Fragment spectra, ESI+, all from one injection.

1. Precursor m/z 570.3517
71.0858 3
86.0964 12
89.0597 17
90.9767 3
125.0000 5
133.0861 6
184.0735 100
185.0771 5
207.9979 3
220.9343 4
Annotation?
Small ions: 133.0861 C6H13O3+, 89.0597 C4H9O2+, 86.0964 C5H12N+. Formula candidates: C30H49N3NaO6+ (77% of fragment height). Retention time: 5.2 min.

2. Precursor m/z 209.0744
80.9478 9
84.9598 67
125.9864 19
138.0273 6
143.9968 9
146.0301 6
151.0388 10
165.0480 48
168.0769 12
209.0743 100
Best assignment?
Unknown. Retention time: 2.2 min.

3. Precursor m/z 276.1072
72.0810 27 C4H10N+
84.0444 18 C4H6NO+
86.0600 13 C4H8NO+
86.0964 41 C5H12N+
126.0549 21 C6H8NO2+
131.0815 17
138.0551 100 C7H8NO2+
144.0659 22 C6H10NO3+
168.0654 15 C8H10NO3+
216.0543 16
Best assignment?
[M+H-H2O]+ of C11H19NO8; best candidate, uncertain: N-Acetylmuramic Acid, CC(=O)NC1C(O)OC(CO)C(O)C1OC(C)C(=O)O. (p = 0.56). Retention time: 0.4 min.
Chance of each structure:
  0.63 N-Acetylmuramic Acid, CC(=O)NC1C(O)OC(CO)C(O)C1OC(C)C(=O)O as [M+H-H2O]+
  0.18 CC(O)=NC1C2OCC(O2)C(O)C1OC(C)C(=O)O as [M+H]+
  0.19 none of these

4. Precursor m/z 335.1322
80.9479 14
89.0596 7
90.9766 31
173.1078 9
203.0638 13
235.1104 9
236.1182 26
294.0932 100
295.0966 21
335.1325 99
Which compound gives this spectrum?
Small ions: 89.0596 C4H9O2+. Retention time: 5.0 min.

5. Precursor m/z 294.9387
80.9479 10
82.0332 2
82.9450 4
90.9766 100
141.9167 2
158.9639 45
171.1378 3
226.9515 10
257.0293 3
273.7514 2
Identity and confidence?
Likely inorganic or metal-containing ion. (p = 0.80). Retention time: 4.3 min.

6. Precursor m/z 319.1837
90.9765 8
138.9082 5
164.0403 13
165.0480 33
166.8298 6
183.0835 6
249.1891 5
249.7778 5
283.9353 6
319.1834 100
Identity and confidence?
Formula candidates: C18H27N2OS+ (41% of fragment height). Retention time: 5.2 min.

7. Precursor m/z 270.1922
84.9598 22
174.9001 18
183.1494 22 C10H19N2O+
202.8956 14
211.1441 79 C11H19N2O2+
220.9055 8
230.8903 12
248.9006 14
253.1653 16 C12H21N4O2+
270.1923 100 C12H24N5O2+ (precursor)
Identity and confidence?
Ion C12H24N5O2+, likely [M+H]+ of C12H23N5O2; structure open. Class: Carboxylic acids and derivatives. A better scan would help confirm this. (p = 0.91). Retention time: 0.8 min.
Chance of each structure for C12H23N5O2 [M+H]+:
  0.33 cyclo(L-Leu-Arg), CC(C)CC1NC(=O)C(CCCNC(=N)N)NC1=O
  0.07 CCC(C)C1NC(=O)C(CCCNC(=N)N)NC1=O (in silico)
  0.60 none of these

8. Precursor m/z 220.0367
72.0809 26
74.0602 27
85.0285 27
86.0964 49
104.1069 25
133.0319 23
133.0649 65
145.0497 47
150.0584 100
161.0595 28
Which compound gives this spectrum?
Ion formula probably C9H11KNO3+. This spectrum alone may not be enough to confirm it. Some main peaks are unassigned, so the spectrum may be mixed. Retention time: 0.4 min.

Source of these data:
Sample origin: Mus sp.
Mass spectrometer: Q Exactive
Material: small intestine lumen contents
Study: Mice GI lumen contents
